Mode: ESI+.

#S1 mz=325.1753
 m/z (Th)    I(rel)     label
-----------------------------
 109.0449       100 C7H6F+ fluorobenzyl
 262.1042        37 C18H13FN+ loss of C2H9NO
 234.0725        32
 247.0794        22
 116.0501        17
 221.0657        15
 222.0708        10 C15H9FN+
 235.0766        10
 166.0654         9
 227.0738         9
 238.0655         8 C15H9FNO+ loss of C5H13N
 246.0714         8
 263.1068         7
 242.0934         7 C15H13FNO+ loss of C5H9N
Call: [M+H]+ of C20H21FN2O, probably Citalopram, CN(C)CCCC1(c2ccc(F)cc2)OCc2cc(C#N)ccc21. Estimated probability 0.87. RT = 4.2 min.
Structure candidates for C20H21FN2O [M+H]+, most likely first: Citalopram, CN(C)CCCC1(c2ccc(F)cc2)OCc2cc(C#N)ccc21 (87%); something else (13%)

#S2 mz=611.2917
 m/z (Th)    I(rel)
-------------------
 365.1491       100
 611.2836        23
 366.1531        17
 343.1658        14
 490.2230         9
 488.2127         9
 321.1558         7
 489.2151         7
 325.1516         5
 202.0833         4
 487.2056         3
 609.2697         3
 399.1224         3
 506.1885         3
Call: Ion C33H40N4NaO6+, likely [M+Na]+ of C33H40N4O6; structure open. This ion alone may not settle the call. Estimated probability 0.82. RT = 4.1 min

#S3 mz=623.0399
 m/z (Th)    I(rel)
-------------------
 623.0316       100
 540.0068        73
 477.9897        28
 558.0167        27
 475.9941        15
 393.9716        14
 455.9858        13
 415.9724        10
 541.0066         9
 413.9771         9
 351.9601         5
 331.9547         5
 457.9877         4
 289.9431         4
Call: Reads as inorganic or metal-containing ion. A better scan would help confirm this. Estimated probability 0.76. RT = 4.0 min

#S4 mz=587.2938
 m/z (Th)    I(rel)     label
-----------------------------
 462.2025       100
 463.2098        88 C28H31O6+
 464.2151        37
 404.1958        26
 360.2078        23
 419.2201        21
 390.1816        18
 587.2859        16 C33H39N4O6+ (precursor)
 346.1926        11
 344.1774         9
 403.1908         8
 465.2163         8
 297.1243         8
 361.2105         7
Call: Ion formula probably C33H39N4O6+. Estimated probability 0.74. RT = 4.7 min.
Structure candidates for C33H38N4O6 [M+H]+, most likely first: C=CC1=C(C)C(=O)NC1=CC1=NC(=Cc2[nH]c(CC3NC(=O)C(CC)=C3C)c(C)c2CCC(=O)O)C(CCC(=O)O)=C1C (in silico) (10%); something else (90%)

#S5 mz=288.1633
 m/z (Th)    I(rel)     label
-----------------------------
 203.0706       100 C12H11O3+ loss of C5H11N
 137.0598        67 C8H9O2+
 115.0545        60   C9H7+
 143.0493        42 C10H7O+
 160.0523        37
 171.0447        33 C11H7O2+
 188.0472        26
 175.0758        17 C11H11O2+
 161.0594        16 C10H9O2+
 144.0561        13
 204.0738        11
 122.0367        10
 132.0565         9
 172.0494         9
Call: Ion formula probably C17H22NO3+. Estimated probability 0.78. RT = 4.8 min

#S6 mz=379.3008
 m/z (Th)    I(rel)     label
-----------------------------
 344.2588       100 C22H34NO2+ loss of H2O + NH3
 147.0806        84 C10H11O+
 163.0756        64 C10H11O2+
 175.0754        57 C11H11O2+
  81.0702        54   C6H9+
 361.2845        50 C22H37N2O2+ loss of H2O
  72.0810        46 C4H10N+
 245.1904        44 C17H25O+
 129.0697        40  C10H9+
 175.1119        39 C12H15O+
 161.0959        38 C11H13O+
 273.1845        36
 151.0752        35 C9H11O2+
 157.1013        35 C12H13+
Call: Ion formula probably C22H39N2O3+. Estimated probability 0.74. RT = 4.8 min

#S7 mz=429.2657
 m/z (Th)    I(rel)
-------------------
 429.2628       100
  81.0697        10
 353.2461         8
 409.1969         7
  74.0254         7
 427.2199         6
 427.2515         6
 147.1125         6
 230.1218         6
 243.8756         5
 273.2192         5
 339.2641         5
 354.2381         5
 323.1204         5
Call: The ion is C24H38NaO5+. A better scan would help confirm this. RT = 4.9 min

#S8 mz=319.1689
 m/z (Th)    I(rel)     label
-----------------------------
 148.0760       100 C9H10NO+
 166.0867        58 C9H12NO2+
 194.0817        47 C10H12NO3+
 134.0606        25 C8H8NO+
 176.0720        17
 106.0653        14  C7H8N+
 149.0795        12
 135.0678        12
 120.0814         9 C8H10N+
 107.0731         7
 259.1429         5 C15H19N2O2+ loss of C2H4O2
 195.0857         5
 132.0815         5 C9H10N+
 167.0896         5
Call: Ion C17H23N2O4+, likely [M+H]+ of C17H22N2O4; structure open. Estimated probability 0.87. RT = 3.9 min

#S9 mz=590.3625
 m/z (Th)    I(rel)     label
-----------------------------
 213.1607       100
 279.1333        28
 312.2283        26
 185.1672        23
 136.0746        17 C8H10NO+
 116.0713        16 C5H10NO2+
 263.1372        12 C14H19N2O3+
  86.0949        11 C5H12N+
 235.1465        11 C18H19+
 587.2872        10
 133.0853         9
 264.1458         9
 447.3003         9
 214.1596         8 C15H20N+
Call: Ion C30H48N5O7+, likely [M+H]+ of C30H47N5O7; structure open. A better scan would help confirm this. Estimated probability 0.78. RT = 3.4 min.
Structure candidates for C30H47N5O7 [M+H]+, most likely first: CC(C)CC(N)C(=O)NC(C(=O)NC(C(=O)NC(Cc1ccc(O)cc1)C(=O)N1CCCC1C(=O)O)C(C)C)C(C)C (29%); something else (71%)

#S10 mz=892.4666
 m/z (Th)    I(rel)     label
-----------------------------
 531.2576       100
 892.4563        32 C44H62N9O11+ (precursor)
 694.3162        28
 532.2588        24
 284.1398        12
 695.3188        11
 746.3949        11 C38H52N9O7+
 513.2433         9
 385.1851         9
 248.1223         9
 747.3901         6
 434.2059         5
 548.2477         4
 447.2050         4
Call: [M+H]+ of C44H61N9O11; probably CC(C)C(N)C(=O)NC(C(=O)NC(Cc1ccc(O)cc1)C(=O)N1CCCC1C(=O)NC(Cc1c[nH]c2ccccc12)C(=O)NC(C(=O)NC(CCC(N)=O)C(=O)O)C(C)O)C(C)C or a near isomer. Estimated probability 0.76. RT = 3.5 min.
Structure candidates for C44H61N9O11 [M+H]+, most likely first: CC(C)C(N)C(=O)NC(C(=O)NC(Cc1ccc(O)cc1)C(=O)N1CCCC1C(=O)NC(Cc1c[nH]c2ccccc12)C(=O)NC(C(=O)NC(CCC(N)=O)C(=O)O)C(C)O)C(C)C (76%); something else (24%)

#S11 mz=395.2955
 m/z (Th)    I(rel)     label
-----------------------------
 175.0760       100 C11H11O2+
 163.0762        77 C10H11O2+
  70.0660        63  C4H8N+
 175.1113        62 C12H15O+
 147.0798        62 C10H11O+
 359.2713        57 C22H35N2O2+ loss of 2 H2O
 245.1928        52
 330.2414        52 C21H32NO2+ loss of CH7NO2
 135.0796        47 C9H11O+
 161.0968        43 C11H13O+
 273.1852        42
 151.0757        41 C9H11O2+
 227.1776        36
  81.0713        35   C6H9+
Call: Ion formula probably C22H39N2O4+. A better scan would help confirm this. Estimated probability 0.71. RT = 4.7 min

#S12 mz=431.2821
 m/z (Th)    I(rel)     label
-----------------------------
 431.2770       100 C24H40NaO5+ (precursor)
 355.2642        10 C24H35O2+ loss of H5NaO3
 411.2208         6
 429.2320         6
 356.2663         5
 393.2082         5
 159.1162         2 C12H15+
 107.0867         2  C8H11+
 145.0999         2 C11H13+
 199.1478         2 C15H19+
 412.2261         1
 213.1657         1
 254.2006         1
 133.1020         1 C10H13+
Call: Ion formula probably C24H40NaO5+. A better scan would help confirm this. Estimated probability 0.89. RT = 5.2 min

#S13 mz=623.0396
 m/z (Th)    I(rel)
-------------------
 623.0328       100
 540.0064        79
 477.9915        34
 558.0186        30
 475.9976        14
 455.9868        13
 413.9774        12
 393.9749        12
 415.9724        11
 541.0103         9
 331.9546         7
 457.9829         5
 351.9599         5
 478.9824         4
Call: Reads as inorganic or metal-containing ion. A better scan would help confirm this. Estimated probability 0.78. RT = 4.5 min

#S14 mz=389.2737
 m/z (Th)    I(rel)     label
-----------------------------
 353.2486       100 C24H33O2+ loss of 2 H2O
 335.2357        93 C24H31O+ loss of 3 H2O
 157.1017        80 C12H13+
 105.0702        74   C8H9+
 145.1018        73 C11H13+
 133.1015        68 C10H13+
 169.1015        61 C13H13+
  95.0858        58  C7H11+
 197.1333        58 C15H17+
 183.1169        56 C14H15+
 185.1323        52 C14H17+
 131.0854        52 C10H11+
 159.1180        52
 227.1428        49 C16H19O+
Call: [M+H-H2O]+ of C24H38O5, probably 7-Ketodeoxycholic acid, CC(CCC(=O)O)C1CCC2C3C(=O)CC4CC(O)CCC4(C)C3CC(O)C12C. Estimated probability 0.72. RT = 4.9 min.
Structure candidates, most likely first: 7-Ketodeoxycholic acid, CC(CCC(=O)O)C1CCC2C3C(=O)CC4CC(O)CCC4(C)C3CC(O)C12C as [M+H-H2O]+ (72%); 9(11),(5beta)-Cholenic acid-3alpha-ol-12-one, CC(CCC(=O)O)C1CCC2C3CCC4CC(O)CCC4(C)C3=CC(=O)C12C as [M+H]+ (4%); something else (24%)

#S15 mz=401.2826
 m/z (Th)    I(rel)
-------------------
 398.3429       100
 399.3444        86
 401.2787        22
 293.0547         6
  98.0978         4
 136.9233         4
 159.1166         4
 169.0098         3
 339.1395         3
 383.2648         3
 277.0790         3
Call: Ion formula probably C22H38N2NaO3+. This ion alone may not settle the call. Much of the strong signal is not assigned to this ion. RT = 4.9 min

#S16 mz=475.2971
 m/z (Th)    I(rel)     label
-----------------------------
 229.1550       100
 120.0814        65 C8H10N+
  70.0651        36  C4H8N+
 219.1482        18 C13H19N2O+
 230.1600        14
  72.0818        14 C4H10N+
  81.0693        10   C6H9+
 121.0844        10
  71.0681         9
 136.0750         9 C8H10NO+
 220.1557         7
 223.1523         7
  86.0953         6 C5H12N+
 246.1288         6 C18H16N+
Call: Ion C25H39N4O5+, likely [M+H]+ of C25H38N4O5; structure open. A better scan would help confirm this. Estimated probability 0.78. RT = 3.7 min

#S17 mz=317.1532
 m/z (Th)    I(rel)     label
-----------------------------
 148.0762       100 C9H10NO+
 194.0814        67 C10H12NO3+
 166.0865        44 C9H12NO2+
 134.0608        43 C8H8NO+
 135.0682        16
 176.0695        14 C10H10NO2+
 106.0651        12  C7H8N+
 136.0795        11
 132.0806        10 C9H10N+
 149.0802         9
 257.1232         8
 229.1318         8 C14H17N2O+ loss of C3H4O3
  93.0699         7   C7H9+
 122.0608         7 C7H8NO+
Call: Ion C17H21N2O4+, likely [M+H]+ of C17H20N2O4; structure open. Estimated probability 0.86. RT = 3.8 min.
Structure candidates for C17H20N2O4 [M+H]+, most likely first: Cc1c(C=O)[nH]c(Cc2[nH]c(C=O)c(C)c2CCC(=O)O)c1C (in silico) (13%); Cc1c(C=O)[nH]c(Cc2[nH]c(C=O)c(CCC(=O)O)c2C)c1C (in silico) (3%); something else (84%)

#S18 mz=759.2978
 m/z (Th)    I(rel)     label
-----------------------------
 379.2978       100
 583.2639        82
 741.2769        72 C39H41N4O11+ loss of H2O
 584.2517        48
 297.1247        40
 361.2828        34
 401.2775        28
 378.2663        28
 473.1488        26
 362.2912        25
 585.2608        22
 380.3046        21
 742.2796        20
 455.1476        20
Call: Ion formula probably C39H43N4O12+. A better scan would help confirm this. Estimated probability 0.72. RT = 4.8 min

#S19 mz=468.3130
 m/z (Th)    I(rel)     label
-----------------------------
 468.3070       100 C24H42N3O6+ (precursor)
 110.0717        99 C5H8N3+
 156.0772        55
 422.3009        54 C23H40N3O4+ loss of CH2O2
 423.3038        13
  83.0609        10 C4H7N2+
 157.0800         5
 112.0865         5 C5H10N3+
 109.1024         5  C8H13+
 111.0769         5
 111.0553         5 C5H7N2O+
 171.1004         4 C9H15O3+
 161.1320         4
 155.1096         3
Call: The ion is C24H42N3O6+. A better scan would help confirm this. Estimated probability 0.93. RT = 4.0 min.
Structure candidates for C24H41N3O6 [M+H]+, most likely first: O=C(O)CCCCCCCCCCCCCCCC(O)C(=O)NC(Cc1cnc[nH]1)C(=O)O (in silico) (8%); CCCCCCCCC1OOC(CCCCCCCC(=O)NC(Cc2cnc[nH]2)C(=O)O)O1 (in silico) (4%); something else (88%)

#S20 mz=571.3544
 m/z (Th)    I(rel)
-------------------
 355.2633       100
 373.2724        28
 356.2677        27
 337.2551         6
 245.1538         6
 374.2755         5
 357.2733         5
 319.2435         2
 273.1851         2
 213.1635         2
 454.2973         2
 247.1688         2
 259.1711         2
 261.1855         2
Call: Ion formula probably C30H51O10+. A better scan would help confirm this. Much of the strong signal is not assigned to this ion. RT = 4.7 min

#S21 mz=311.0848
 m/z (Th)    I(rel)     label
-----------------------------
 156.0768       100 C6H10N3O2+
 108.0444        64 C6H6NO+
  92.0496        39  C6H6N+
 156.0117        25 C6H6NO2S+
 154.0616        18
 173.0586        13
 141.0532        11 C7H9O3+
 157.0789         8
 245.1032         8 C12H13N4O2+ loss of H2O2S
 127.0496         5 C5H7N2O2+
 311.0804         5 C12H15N4O4S+ (precursor)
 155.0688         5 C8H11O3+
 109.0472         4
 218.0225         4 C6H8N3O4S+ loss of C6H7N
Call: [M+H]+ of C12H14N4O4S; best candidate, uncertain: Sulfadimethoxine, COc1cc(NS(=O)(=O)c2ccc(N)cc2)nc(OC)n1. Class: Benzene and substituted derivatives. A better scan would help confirm this. Estimated probability 0.70. RT = 3.9 min.
Structure candidates for C12H14N4O4S [M+H]+, most likely first: Sulfadimethoxine, COc1cc(NS(=O)(=O)c2ccc(N)cc2)nc(OC)n1 (70%); Sulfadoxine, COc1ncnc(NS(=O)(=O)c2ccc(N)cc2)c1OC (7%); sulphamoprine, COc1cc(OC)nc(NS(=O)(=O)c2ccc(N)cc2)n1 (5%); something else (18%)

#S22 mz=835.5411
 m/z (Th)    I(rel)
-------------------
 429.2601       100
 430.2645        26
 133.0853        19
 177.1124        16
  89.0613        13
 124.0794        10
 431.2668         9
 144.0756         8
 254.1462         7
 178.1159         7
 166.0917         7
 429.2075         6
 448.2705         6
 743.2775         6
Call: Ion formula probably C48H76NaO10+. Estimated probability 0.71. RT = 4.9 min

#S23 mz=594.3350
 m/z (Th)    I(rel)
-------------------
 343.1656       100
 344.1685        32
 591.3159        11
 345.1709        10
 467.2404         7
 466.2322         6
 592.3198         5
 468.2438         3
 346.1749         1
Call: Ion formula probably C33H45N4O6+. What was isolated is the M+1 isotope of that ion. Estimated probability 0.55. RT = 4.1 min

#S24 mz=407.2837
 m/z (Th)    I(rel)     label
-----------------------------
 243.1383       100
 353.2479        96 C24H33O2+ loss of 3 H2O
 307.2416        74 C23H31+
 213.1638        68 C16H21+
 335.2380        47 C24H31O+ loss of H8O4
 197.1330        44 C15H17+
 199.1474        33 C15H19+
 159.1169        30 C12H15+
 147.1170        29 C11H15+
 145.1015        29 C11H13+
 354.2504        26
 211.1470        25 C16H19+
 107.0862        25  C8H11+
 244.1406        22
Call: Ion formula probably C24H39O5+. This ion alone may not settle the call. Estimated probability 0.83. RT = 4.9 min

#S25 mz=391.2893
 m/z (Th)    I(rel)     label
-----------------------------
 355.2634       100 C24H35O2+ loss of 2 H2O
 213.1640        70 C16H21+
 145.1018        49 C11H13+
 133.1016        48 C10H13+
 147.1178        46 C11H15+
 119.0855        39  C9H11+
 107.0859        39  C8H11+
 161.1332        37 C12H17+
 105.0702        35   C8H9+
 356.2658        34
 159.1161        33 C12H15+
 185.1326        23 C14H17+
 109.1015        20  C8H13+
 199.1488        20 C15H19+
Call: Ion formula probably C24H39O4+. A better scan would help confirm this. Estimated probability 0.88. RT = 5.2 min.
Structure candidates, most likely first: CC(CCC(=O)O)C1CCC2C3CC(=O)C4CC(O)CCC4(C)C3CCC12C as [M+H]+ (13%); 3beta,7beta-Dihydroxychol-5-en-24-oic Acid, CC(CCC(=O)O)C1CCC2C3C(O)C=C4CC(O)CCC4(C)C3CCC12C as [M+H]+ (5%); Muricholic acid, CC(CCC(=O)O)C1CCC2C3C(O)C(O)C4CC(O)CCC4(C)C3CCC12C as [M+H-H2O]+ (3%); 12alpha-hydroxy-3-oxo-5beta-cholan-24-oate, CC(CCC(=O)O)C1CCC2C3CCC4CC(=O)CCC4(C)C3CC(O)C12C as [M+H]+ (3%); something else (76%)

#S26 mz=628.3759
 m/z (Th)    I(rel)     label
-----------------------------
 412.2847       100 C19H42NO8+
 337.2523        37 C24H33O+
 413.2884        28
 430.2946        18 C26H40NO4+
 319.2401        11 C24H31+
 338.2565        11
 227.1442         7 C16H19O+
 414.2926         6
 448.3037         5 C26H42NO5+
 209.1343         5
 431.3037         5
 213.1635         4
 227.1815         4
 158.0808         3
Call: Ion C32H54NO11+, likely [M+H]+ of C32H53NO11; structure open. Class: Steroids and steroid derivatives. A better scan would help confirm this. Estimated probability 0.88. RT = 4.4 min.
Structure candidates for C32H53NO11 [M+H]+, most likely first: CC(CCC(=O)NCC(=O)O)C1CCC2C3C(O)CC4CC(OC5OC(CO)C(O)C(O)C5O)CCC4(C)C3CC(O)C12C (in silico) (14%); something else (86%)

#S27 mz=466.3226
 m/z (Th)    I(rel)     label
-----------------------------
 412.2853       100 C26H38NO3+ loss of 3 H2O
 337.2533        88
 319.2417        63 C24H31+
 209.1328        48 C16H17+
 213.1650        43 C16H21+
 227.1434        32 C16H19O+
 413.2887        27
 109.1028        23
 338.2553        22
 199.1474        21 C15H19+
 107.0854        21  C8H11+
 229.1609        21
  76.0387        20 C2H6NO2+
 211.1498        20
Call: [M+H]+ of C26H43NO6, probably glycocholic acid, CC(CCC(=O)NCC(=O)O)C1CCC2C3C(O)CC4CC(O)CCC4(C)C3CC(O)C12C. Estimated probability 0.87. RT = 4.8 min.
Structure candidates for C26H43NO6 [M+H]+, most likely first: glycocholic acid, CC(CCC(=O)NCC(=O)O)C1CCC2C3C(O)CC4CC(O)CCC4(C)C3CC(O)C12C (87%); something else (13%)

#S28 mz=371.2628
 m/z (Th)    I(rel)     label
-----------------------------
 371.2577       100 C24H35O3+ (precursor)
 145.1014        85 C11H13+
 119.0851        82  C9H11+
 159.1174        71 C12H15+
 355.2640        59
 157.1013        52 C12H13+
 353.2475        50 C24H33O2+ loss of H2O
 185.1339        48
 213.1629        47 C16H21+
 133.1008        45 C10H13+
 265.1971        44
 211.1475        41 C16H19+
 131.0844        38 C10H11+
 107.0864        36  C8H11+
Call: The ion is C24H35O3+. A better scan would help confirm this. Estimated probability 0.93. RT = 5.2 min

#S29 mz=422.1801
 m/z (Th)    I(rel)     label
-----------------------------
 180.1028       100
 301.1546        17
 122.0602        16 C7H8NO+
 181.1047         5
 212.0752         3
 192.1024         2
 120.0793         2
 134.0982         2
 210.0601         2
 121.0841         2
 241.1352         2
 138.0953         2
 110.0749         2
 123.0639         2
Call: Ion formula probably C20H28N3O5S+. Estimated probability 0.62. RT = 3.5 min

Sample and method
Species: Homo sapiens
Acquired on: maXis
Study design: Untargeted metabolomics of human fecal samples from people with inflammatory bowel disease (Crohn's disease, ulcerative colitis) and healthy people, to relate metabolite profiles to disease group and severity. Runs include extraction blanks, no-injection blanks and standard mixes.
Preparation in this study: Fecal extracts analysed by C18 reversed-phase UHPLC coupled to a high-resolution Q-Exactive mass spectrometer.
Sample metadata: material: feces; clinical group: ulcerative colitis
Dataset: IBD Severity Part 2 Human Samples
